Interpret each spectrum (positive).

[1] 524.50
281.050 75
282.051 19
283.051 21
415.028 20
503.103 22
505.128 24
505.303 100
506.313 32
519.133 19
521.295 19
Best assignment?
Likely siloxane background ion. This scan alone may not settle the call. (p = 0.93). RT 6.6 min.

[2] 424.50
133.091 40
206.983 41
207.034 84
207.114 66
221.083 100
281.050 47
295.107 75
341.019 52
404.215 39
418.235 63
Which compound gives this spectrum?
Likely siloxane background ion. This scan alone may not settle the call. (p = 0.93). RT 6.6 min.

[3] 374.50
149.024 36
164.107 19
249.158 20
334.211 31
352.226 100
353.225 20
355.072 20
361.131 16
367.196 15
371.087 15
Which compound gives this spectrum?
Likely siloxane background ion. This scan alone may not settle the call. (p = 0.93). RT 6.7 min.

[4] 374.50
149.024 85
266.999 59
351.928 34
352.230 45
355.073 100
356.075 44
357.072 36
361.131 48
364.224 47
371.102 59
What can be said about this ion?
Likely siloxane background ion. This scan alone may not settle the call. (p = 0.93). RT 6.6 min.

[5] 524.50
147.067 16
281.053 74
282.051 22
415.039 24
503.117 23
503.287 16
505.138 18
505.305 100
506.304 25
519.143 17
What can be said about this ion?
Likely siloxane background ion. This scan alone may not settle the call. (p = 0.93). RT 6.7 min.

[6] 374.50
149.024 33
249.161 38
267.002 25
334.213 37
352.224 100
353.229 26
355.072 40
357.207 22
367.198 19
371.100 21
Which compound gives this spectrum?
Likely siloxane background ion. This scan alone may not settle the call. (p = 0.93). RT 6.6 min.

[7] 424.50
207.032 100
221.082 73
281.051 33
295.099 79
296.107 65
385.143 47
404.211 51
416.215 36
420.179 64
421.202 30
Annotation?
Likely siloxane background ion. This scan alone may not settle the call. (p = 0.93). RT 6.6 min.

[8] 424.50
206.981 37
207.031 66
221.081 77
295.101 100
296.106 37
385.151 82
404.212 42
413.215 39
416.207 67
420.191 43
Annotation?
Likely siloxane background ion. This scan alone may not settle the call. (p = 0.93). RT 6.6 min.

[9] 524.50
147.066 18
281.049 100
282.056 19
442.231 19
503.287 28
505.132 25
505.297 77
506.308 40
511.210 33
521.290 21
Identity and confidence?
Likely siloxane background ion. This scan alone may not settle the call. (p = 0.93). RT 6.6 min.

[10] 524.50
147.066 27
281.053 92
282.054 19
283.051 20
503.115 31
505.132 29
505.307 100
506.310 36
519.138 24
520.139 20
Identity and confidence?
Likely siloxane background ion. This scan alone may not settle the call. (p = 0.93). RT 6.6 min.

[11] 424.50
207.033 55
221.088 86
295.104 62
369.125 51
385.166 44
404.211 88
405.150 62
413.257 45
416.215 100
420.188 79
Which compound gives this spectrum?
Likely siloxane background ion. This scan alone may not settle the call. (p = 0.93). RT 6.7 min.

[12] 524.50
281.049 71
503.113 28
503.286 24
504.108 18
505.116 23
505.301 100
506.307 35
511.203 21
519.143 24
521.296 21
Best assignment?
Likely siloxane background ion. This scan alone may not settle the call. (p = 0.93). RT 6.6 min.

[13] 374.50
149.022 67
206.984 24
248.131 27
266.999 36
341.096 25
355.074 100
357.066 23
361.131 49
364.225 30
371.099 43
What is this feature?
Likely siloxane background ion. This scan alone may not settle the call. (p = 0.93). RT 6.6 min.

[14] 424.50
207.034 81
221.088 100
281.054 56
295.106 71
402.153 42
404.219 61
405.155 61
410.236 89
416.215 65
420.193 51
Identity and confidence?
Likely siloxane background ion. This scan alone may not settle the call. (p = 0.93). RT 6.6 min.

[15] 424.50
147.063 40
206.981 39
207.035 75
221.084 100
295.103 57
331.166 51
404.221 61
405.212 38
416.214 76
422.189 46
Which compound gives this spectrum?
Likely siloxane background ion. This scan alone may not settle the call. (p = 0.93). RT 6.6 min.

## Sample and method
Organism: Homo sapiens
Mass spectrometer: TripleTOF 5600+
Sample: method: SWATH positive mode; material: serum; clinical group: NASH without carcinoma
Project: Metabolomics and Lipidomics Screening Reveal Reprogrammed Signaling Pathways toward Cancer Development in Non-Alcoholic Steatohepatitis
Tags: NASH, HCC, Cancer, Metabolomics
MassIVE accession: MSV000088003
